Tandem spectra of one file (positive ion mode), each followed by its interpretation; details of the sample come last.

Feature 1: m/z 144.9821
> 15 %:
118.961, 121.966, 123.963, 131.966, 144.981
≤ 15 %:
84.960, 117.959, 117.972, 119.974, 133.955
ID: Reads as inorganic or metal-containing ion. Estimated probability 0.80. It comes off at 619 s.

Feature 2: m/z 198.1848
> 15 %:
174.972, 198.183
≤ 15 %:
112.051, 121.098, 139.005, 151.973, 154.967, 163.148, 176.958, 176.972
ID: Neutral losses: H2O + NH3 to 163.148. It comes off at 566 s.

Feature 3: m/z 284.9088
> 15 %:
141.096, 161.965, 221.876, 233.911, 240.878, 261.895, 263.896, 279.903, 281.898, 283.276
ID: Reads as inorganic or metal-containing ion. Estimated probability 0.65. It comes off at 608 s.

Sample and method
Sample origin: Citrus sinensis
Instrument: maXis 4G
Preparation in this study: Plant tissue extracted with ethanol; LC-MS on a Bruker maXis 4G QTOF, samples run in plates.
Strain: Ruby Red
Genotype: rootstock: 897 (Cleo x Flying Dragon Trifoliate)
Hlb disease rating: 3
Health: Sick
Material: Leaf
Dataset: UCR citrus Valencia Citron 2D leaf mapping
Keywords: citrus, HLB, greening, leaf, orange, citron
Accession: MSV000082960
